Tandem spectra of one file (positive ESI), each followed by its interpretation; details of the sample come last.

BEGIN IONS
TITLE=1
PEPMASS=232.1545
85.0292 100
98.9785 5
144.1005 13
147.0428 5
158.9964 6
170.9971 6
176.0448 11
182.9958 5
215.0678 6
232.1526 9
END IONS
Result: Composition C11H22NO4+; not identified further. Class: Fatty Acyls. A better scan would help confirm this. Estimated probability 0.98. Retention 0.6 min.
Peak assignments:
  85.0292 C4H5O2+
  232.1526 precursor

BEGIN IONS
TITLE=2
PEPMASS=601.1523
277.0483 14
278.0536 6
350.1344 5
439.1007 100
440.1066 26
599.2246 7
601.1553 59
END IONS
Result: C27H30NaO14+; most likely C27H30O14 as [M+Na]+. No structure assigned. Another ion of the same compound would help confirm this. Estimated probability 0.88. Retention 3.0 min.
Peak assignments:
  277.0483 C15H10NaO4+
  439.1007 C21H20NaO9+
  601.1553 precursor

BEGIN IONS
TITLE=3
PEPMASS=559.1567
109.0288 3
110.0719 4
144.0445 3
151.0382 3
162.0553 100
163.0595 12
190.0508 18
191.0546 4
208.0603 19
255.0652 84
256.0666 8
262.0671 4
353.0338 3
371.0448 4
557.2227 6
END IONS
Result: Formula candidates: C18H33N4O12P2+, score 0.18. Retention 3.8 min.

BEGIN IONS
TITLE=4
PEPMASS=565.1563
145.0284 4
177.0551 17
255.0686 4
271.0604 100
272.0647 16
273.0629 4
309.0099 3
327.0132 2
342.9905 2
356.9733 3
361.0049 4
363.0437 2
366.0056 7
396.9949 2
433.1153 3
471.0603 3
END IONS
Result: Likely Apiin, O=c1cc(-c2ccc(O)cc2)oc2cc(OC3OC(CO)C(O)C(O)C3OC3OCC(O)(CO)C3O)cc(O)c12 or a close isomer (C26H28O14, [M+H]+). Estimated probability 0.74. Retention 3.8 min.
Peak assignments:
  145.0284 C9H5O2+
  177.0551 C10H9O3+
  271.0604 C15H11O5+
  361.0049 C12H9O13+
Structure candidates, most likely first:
  Apiin, O=c1cc(-c2ccc(O)cc2)oc2cc(OC3OC(CO)C(O)C(O)C3OC3OCC(O)(CO)C3O)cc(O)c12 as [M+H]+ 47%
  Pelargonidin 3-lathyroside, OCC1OC(Oc2cc3c(O)cc(O)cc3[o+]c2-c2ccc(O)cc2)C(OC2OCC(O)C(O)C2O)C(O)C1O as [M]+ 4%
  none of these 49%

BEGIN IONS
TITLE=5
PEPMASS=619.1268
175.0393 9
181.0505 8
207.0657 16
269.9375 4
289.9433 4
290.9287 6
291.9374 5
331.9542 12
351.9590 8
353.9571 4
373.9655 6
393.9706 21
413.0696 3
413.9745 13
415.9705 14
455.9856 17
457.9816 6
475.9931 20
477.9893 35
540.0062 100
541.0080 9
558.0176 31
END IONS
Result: Reads as inorganic or metal-containing ion. Estimated probability 0.80. Retention 4.1 min.

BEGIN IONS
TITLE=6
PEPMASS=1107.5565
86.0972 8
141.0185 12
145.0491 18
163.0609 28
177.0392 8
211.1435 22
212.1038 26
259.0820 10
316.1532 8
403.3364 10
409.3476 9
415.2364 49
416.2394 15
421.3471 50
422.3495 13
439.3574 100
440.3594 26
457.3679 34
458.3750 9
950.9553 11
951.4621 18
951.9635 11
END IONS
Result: Tentatively CC1(C)CC2C3=CCC4C5(C)CCC(OC6OC(C(=O)O)C(O)C(O)C6OC6OC(CO)C(O)C(O)C6O)C(C)(CO)C5CCC4(C)C3(C)CCC2(C)C(OC2OCC(O)C(O)C2OC2OC(CO)C(O)C(O)C2O)C1O or a related isomer (C53H86O24, [M+H]+). Estimated probability 0.52. Retention 4.4 min.
Peak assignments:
  141.0185 C6H5O4+
  145.0491 C6H9O4+
  163.0609 C6H11O5+
  177.0392 C6H9O6+
  259.0820 C11H15O7+
  403.3364 C30H43+
  409.3476 C29H45O+
  421.3471 C30H45O+
  439.3574 C30H47O2+
  457.3679 C30H49O3+
Structure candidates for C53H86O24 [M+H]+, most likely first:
  Soyasaponin A2, CC1(C)CC2C3=CCC4C5(C)CCC(OC6OC(C(=O)O)C(O)C(O)C6OC6OC(CO)C(O)C(O)C6O)C(C)(CO)C5CCC4(C)C3(C)CCC2(C)C(OC2OCC(O)C(OC3OC(CO)C(O)C(O)C3O)C2O)C1O 30%
  CC1(C)CC2C3=CCC4C5(C)CCC(OC6OC(C(=O)O)C(O)C(O)C6OC6OC(CO)C(O)C(O)C6O)C(C)(CO)C5CCC4(C)C3(C)CCC2(C)C(OC2OCC(O)C(O)C2OC2OC(CO)C(O)C(O)C2O)C1O 15%
  CC1(C)CC2C3=CCC4C5(C)CCC(OC6OC(C(=O)O)C(O)C(O)C6OC6OC(CO)C(O)C(O)C6OC6OC(CO)C(O)C(O)C6O)C(C)(CO)C5CCC4(C)C3(C)CCC2(C)C(OC2OCC(O)C(O)C2O)C1O 10%
  none of these 45%

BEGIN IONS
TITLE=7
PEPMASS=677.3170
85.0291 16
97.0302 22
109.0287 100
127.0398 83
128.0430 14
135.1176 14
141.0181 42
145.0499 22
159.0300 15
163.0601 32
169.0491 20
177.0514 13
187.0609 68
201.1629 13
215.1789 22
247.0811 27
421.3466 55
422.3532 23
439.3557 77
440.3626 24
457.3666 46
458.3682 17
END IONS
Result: By mass alone: 145.0499 C6H9O4+, 135.1176 C10H15+, 127.0398 C6H7O3+, 109.0287 C6H5O2+, 85.0291 C4H5O2+. Retention 4.8 min.

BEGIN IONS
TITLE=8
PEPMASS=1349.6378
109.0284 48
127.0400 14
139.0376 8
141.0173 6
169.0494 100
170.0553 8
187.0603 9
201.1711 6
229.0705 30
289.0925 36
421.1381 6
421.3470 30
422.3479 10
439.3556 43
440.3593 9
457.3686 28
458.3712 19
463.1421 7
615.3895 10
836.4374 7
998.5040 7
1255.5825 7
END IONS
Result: By mass alone: 127.0400 C6H7O3+, 109.0284 C6H5O2+. Retention 5.2 min.

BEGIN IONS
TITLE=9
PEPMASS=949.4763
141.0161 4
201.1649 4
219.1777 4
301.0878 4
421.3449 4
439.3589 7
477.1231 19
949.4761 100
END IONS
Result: Ion formula probably C47H74NaO18+. Estimated probability 0.81. Retention 5.3 min.
Peak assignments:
  141.0161 C4H6NaO4+
  201.1649 C15H21+
  301.0878 C20H13O3+
  421.3449 C28H46NaO+
  439.3589 C30H47O2+
  477.1231 C17H26NaO14+
  949.4761 precursor
Structure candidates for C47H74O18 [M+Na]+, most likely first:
  CC1OC(OC2C(OC3CCC4(C)C(CCC5(C)C4CC=C4C6CC(C)(C)CCC6(C(=O)O)CCC45C)C3(C)CO)OCC(O)C2OC2OC(C(=O)O)C(O)C(O)C2O)C(O)C(O)C1O 6%
  CC1OC(OC2CCC3(C)C(CCC4(C)C3CC=C3C5CC(C)(C)CCC5(C(=O)O)CCC34C)C2(C)CO)C(OC2OCC(O)C(OC3OC(C(=O)O)C(O)C(O)C3O)C2O)C(O)C1O (in silico) 4%
  CC1OC(OC2C(OC3C(OC4CCC5(C)C(CCC6(C)C5CC=C5C7CC(C)(CO)CC(=O)C7(C)CCC56C)C4(C)CO)OC(C(=O)O)C(O)C3O)OCC(O)C2O)C(O)C(O)C1O 4%
  none of these 86%

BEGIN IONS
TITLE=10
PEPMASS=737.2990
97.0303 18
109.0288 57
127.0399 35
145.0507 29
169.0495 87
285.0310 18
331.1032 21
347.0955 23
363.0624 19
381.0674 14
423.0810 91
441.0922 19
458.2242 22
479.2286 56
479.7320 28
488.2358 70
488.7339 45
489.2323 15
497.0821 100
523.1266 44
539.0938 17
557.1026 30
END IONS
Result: By mass alone: 127.0399 C6H7O3+, 109.0288 C6H5O2+. Retention 5.4 min.

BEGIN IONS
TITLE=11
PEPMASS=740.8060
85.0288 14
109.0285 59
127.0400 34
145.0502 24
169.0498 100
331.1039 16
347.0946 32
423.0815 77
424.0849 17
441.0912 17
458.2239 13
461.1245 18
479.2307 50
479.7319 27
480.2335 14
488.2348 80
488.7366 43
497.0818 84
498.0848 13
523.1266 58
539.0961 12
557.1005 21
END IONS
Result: By mass alone: 145.0502 C6H9O4+, 127.0400 C6H7O3+, 109.0285 C6H5O2+, 85.0288 C4H5O2+. Retention 5.4 min.

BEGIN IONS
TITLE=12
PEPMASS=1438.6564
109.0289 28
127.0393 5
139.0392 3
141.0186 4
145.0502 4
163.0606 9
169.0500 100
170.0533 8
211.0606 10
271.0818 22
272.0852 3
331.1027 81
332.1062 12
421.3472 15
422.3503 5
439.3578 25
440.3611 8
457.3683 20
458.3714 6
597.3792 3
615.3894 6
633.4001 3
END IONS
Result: By mass alone: 163.0606 C6H11O5+, 127.0393 C6H7O3+, 109.0289 C6H5O2+. Retention 5.4 min.

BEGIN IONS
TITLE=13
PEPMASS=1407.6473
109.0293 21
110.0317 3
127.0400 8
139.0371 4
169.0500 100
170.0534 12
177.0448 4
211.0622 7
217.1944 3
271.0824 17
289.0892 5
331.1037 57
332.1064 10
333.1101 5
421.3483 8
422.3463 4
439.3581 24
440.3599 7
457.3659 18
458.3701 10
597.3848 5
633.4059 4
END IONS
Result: By mass alone: 127.0400 C6H7O3+, 109.0293 C6H5O2+. Retention 5.5 min.

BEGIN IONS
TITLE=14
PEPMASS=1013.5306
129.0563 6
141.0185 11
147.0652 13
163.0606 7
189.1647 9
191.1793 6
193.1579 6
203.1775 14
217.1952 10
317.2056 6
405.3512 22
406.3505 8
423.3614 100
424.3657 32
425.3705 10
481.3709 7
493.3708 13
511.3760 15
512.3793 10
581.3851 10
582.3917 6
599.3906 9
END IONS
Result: C51H81O20+; most likely C51H80O20 as [M+H]+. No structure assigned. Retention 5.8 min.

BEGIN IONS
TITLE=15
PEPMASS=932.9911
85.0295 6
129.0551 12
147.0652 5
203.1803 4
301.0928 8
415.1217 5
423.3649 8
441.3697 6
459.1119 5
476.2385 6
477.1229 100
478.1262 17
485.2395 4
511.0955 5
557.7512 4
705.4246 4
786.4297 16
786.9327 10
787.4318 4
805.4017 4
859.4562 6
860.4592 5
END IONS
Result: Mass differences fit C6H10O4 to 786.9327. By mass alone: 129.0551 C6H9O3+. Retention 5.9 min.

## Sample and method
Source given for the study: food metagenome
Acquired on: maXis
Preparation in this study: Food powders extracted with ethanol or methanol (10x dilution); C18 reversed-phase UHPLC, Bruker maXis Impact QTOF, positive mode LC-MS/MS.
Method: C18 RP-UHPLC maXis positive
Material: peanut powder with amylase
Extract: methanol
Study: Peanut powders and RUSF
Keywords: food
